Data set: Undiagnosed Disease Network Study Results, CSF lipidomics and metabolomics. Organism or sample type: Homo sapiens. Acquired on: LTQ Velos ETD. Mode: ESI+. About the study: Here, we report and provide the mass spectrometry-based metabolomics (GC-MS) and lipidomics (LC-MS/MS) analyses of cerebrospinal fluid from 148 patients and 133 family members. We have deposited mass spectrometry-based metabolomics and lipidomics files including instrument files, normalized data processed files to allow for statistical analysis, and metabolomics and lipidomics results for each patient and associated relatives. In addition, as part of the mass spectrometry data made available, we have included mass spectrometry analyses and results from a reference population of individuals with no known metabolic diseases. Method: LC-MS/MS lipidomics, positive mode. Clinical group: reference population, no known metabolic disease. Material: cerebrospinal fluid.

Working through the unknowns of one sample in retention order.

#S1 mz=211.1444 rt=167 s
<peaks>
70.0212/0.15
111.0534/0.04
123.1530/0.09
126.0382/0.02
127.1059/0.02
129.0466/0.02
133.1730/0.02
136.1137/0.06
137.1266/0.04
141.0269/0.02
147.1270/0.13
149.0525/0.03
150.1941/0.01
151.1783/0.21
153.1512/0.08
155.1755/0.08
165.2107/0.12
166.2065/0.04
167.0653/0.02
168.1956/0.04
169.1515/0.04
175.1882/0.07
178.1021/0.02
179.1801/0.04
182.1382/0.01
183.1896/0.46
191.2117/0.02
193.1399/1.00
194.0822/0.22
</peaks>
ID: Best ion formula, uncertain: C11H19N2O2+. A better scan would help confirm this. Some main peaks are unassigned, so the spectrum may be mixed.

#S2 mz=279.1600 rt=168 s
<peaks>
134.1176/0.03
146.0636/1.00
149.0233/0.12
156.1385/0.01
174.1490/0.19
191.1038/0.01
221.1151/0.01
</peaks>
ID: Composition C16H23O4+; not identified further. A better scan would help confirm this.

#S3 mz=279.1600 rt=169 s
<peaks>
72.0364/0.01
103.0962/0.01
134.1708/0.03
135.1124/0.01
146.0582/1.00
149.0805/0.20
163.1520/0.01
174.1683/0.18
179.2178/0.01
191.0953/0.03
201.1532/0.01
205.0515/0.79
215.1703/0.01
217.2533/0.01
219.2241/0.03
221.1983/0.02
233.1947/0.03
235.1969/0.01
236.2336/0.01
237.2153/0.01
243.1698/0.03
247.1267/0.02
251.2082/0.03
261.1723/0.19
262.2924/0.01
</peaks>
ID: Likely formula C16H22O4 ([M+H]+, ion C16H23O4+). A better scan would help confirm this.
Candidates for C16H22O4 [M+H]+, with the chance of each: Dibutyl phthalate, CCCCOC(=O)c1ccccc1C(=O)OCCCC (0.30); Diisobutyl phthalate, CC(C)COC(=O)c1ccccc1C(=O)OCC(C)C (0.06); MEHP, CCCCC(CC)COC(=O)c1ccccc1C(=O)O (0.04); something else (0.60)
Peak formulas, by exact mass: m/z 149.0805 C6H13O4+

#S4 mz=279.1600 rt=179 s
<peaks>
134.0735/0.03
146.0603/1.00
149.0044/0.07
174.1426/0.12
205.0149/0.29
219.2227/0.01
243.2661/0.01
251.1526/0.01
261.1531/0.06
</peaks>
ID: Composition C16H23O4+; not identified further. A better scan would help confirm this. Some main peaks are unassigned, so the spectrum may be mixed.

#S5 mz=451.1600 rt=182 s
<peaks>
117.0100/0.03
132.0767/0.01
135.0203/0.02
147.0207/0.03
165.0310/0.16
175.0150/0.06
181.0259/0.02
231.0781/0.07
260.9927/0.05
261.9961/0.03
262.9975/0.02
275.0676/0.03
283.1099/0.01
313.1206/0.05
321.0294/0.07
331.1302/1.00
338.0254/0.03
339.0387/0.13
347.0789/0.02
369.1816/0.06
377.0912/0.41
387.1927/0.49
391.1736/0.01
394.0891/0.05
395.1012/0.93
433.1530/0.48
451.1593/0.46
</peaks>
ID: Tentative formulas, best first: C20H29ClN2NaO6+, score 0.16; C21H28N2O7P+, score 0.09. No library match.

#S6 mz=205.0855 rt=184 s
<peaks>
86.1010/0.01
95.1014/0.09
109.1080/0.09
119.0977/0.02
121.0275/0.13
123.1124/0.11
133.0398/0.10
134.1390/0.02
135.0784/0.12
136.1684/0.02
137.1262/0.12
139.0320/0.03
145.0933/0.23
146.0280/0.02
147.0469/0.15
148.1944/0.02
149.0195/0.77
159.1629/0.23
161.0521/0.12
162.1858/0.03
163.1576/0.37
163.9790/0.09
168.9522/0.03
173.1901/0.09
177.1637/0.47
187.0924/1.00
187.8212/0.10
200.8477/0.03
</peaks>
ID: Best ion formula, uncertain: C12H13O3+. A better scan would help confirm this. Some main peaks are unassigned, so the spectrum may be mixed.

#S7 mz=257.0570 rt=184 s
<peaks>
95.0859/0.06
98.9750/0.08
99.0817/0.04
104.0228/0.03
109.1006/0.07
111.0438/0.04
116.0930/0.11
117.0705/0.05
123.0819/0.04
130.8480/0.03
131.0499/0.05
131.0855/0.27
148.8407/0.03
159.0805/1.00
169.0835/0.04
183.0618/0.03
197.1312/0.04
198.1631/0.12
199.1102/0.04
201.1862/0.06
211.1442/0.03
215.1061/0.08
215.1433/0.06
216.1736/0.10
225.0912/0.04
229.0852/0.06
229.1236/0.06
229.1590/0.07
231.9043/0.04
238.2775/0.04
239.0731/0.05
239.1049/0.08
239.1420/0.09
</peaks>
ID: Precursor loses H3PO4 to 159.0805. By mass alone: 131.0855 C10H11+, 117.0705 C9H9+, 95.0859 C7H11+. Tentative formulas, best first: C11H14O5P+, score 0.17. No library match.

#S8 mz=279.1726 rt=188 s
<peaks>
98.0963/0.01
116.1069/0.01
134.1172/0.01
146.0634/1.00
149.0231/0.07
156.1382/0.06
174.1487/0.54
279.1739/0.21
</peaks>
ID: Tentative formulas, best first: C12H27N2O3S+, score 0.29. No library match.

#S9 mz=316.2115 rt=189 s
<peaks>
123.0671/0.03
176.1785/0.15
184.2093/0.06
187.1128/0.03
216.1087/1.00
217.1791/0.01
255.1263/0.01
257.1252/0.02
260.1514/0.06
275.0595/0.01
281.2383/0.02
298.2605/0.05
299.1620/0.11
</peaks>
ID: Composition C16H30NO5+; not identified further. A better scan would help confirm this. Some main peaks are unassigned, so the spectrum may be mixed.

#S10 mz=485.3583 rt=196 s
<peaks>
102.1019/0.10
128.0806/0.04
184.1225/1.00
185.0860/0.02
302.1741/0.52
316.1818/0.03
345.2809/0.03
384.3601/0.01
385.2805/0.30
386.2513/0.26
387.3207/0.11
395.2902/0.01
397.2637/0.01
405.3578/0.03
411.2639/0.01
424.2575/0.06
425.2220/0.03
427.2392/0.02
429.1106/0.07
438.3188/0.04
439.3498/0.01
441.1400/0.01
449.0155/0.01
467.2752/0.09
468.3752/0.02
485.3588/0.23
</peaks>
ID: Likely formula C26H48N2O6 ([M+H]+, ion C26H49N2O6+). A better scan would help confirm this.
Candidates for C26H48N2O6 [M+H]+, with the chance of each: CC1(C)CC(OC(=O)CCC(=O)OC2CC(C)(C)N(CCO)C(C)(C)C2)CC(C)(C)N1CCO (0.44); CCON1C(C)(C)CC(OC(=O)CCC(=O)OC2CC(C)(C)N(OCC)C(C)(C)C2)CC1(C)C (0.05); something else (0.51)
Peak formulas, by exact mass: m/z 386.2513 C20H36NO6+; m/z 387.3207 C21H43N2O4+; m/z 485.3588 C26H49N2O6+ precursor

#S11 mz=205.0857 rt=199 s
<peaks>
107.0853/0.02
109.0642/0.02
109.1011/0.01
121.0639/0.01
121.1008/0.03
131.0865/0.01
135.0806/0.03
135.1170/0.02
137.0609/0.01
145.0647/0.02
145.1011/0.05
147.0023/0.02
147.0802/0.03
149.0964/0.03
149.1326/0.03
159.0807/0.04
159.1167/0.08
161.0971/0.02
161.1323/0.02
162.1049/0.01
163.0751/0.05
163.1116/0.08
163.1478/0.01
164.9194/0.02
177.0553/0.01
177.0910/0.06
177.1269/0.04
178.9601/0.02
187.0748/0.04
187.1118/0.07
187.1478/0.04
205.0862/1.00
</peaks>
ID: Best ion formula, uncertain: C12H13O3+. A better scan would help confirm this.
Peak formulas, by exact mass: m/z 107.0853 C8H11+; m/z 109.0642 C7H9O+; m/z 121.0639 C8H9O+; m/z 121.1008 C9H13+; m/z 131.0865 C10H11+; m/z 135.0806 C9H11O+; m/z 137.0609 C8H9O2+; m/z 145.0647 C10H9O+; m/z 147.0802 C10H11O+; m/z 149.0964 C10H13O+; m/z 159.0807 C11H11O+; m/z 161.0971 C11H13O+; m/z 163.0751 C10H11O2+; m/z 177.0553 C10H9O3+; m/z 177.0910 C11H13O2+; m/z 187.0748 C12H11O2+; m/z 205.0862 C12H13O3+ precursor

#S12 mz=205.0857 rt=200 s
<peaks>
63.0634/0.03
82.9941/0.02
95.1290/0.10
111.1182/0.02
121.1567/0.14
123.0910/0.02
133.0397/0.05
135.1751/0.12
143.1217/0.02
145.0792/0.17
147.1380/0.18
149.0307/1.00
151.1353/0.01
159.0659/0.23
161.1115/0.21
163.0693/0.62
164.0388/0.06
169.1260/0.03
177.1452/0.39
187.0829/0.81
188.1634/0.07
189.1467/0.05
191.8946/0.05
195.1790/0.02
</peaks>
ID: Best ion formula, uncertain: C12H13O3+. A better scan would help confirm this. Some main peaks are unassigned, so the spectrum may be mixed.

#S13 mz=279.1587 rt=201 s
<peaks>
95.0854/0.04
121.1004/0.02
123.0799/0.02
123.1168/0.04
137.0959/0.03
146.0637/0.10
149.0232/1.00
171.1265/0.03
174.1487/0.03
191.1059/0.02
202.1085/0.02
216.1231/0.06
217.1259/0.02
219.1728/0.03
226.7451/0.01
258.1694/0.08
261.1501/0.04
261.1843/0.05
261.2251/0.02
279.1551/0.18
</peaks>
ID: Likely formula C16H22O4 ([M+H]+, ion C16H23O4+).
Candidates for C16H22O4 [M+H]+, with the chance of each: Dibutyl phthalate, CCCCOC(=O)c1ccccc1C(=O)OCCCC (0.30); Diisobutyl phthalate, CC(C)COC(=O)c1ccccc1C(=O)OCC(C)C (0.07); MEHP, CCCCC(CC)COC(=O)c1ccccc1C(=O)O (0.05); something else (0.58)
Peak formulas, by exact mass: m/z 149.0232 C8H5O3+

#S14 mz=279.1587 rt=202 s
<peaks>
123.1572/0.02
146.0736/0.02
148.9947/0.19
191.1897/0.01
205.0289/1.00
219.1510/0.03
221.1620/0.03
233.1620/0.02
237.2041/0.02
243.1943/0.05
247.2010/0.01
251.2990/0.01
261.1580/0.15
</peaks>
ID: Composition C16H23O4+; not identified further. A better scan would help confirm this. Some main peaks are unassigned, so the spectrum may be mixed.

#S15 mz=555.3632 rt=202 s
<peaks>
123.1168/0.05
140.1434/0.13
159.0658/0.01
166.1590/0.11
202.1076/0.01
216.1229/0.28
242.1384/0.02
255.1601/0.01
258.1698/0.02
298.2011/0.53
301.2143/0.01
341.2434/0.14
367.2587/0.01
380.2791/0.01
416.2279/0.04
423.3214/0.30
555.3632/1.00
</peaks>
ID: Precursor loses C5H8O4 to 423.3214. By mass alone: 140.1434 C9H18N+, 123.1168 C9H15+. Tentative formulas, best first: C29H51N2O8+, score 0.16. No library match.
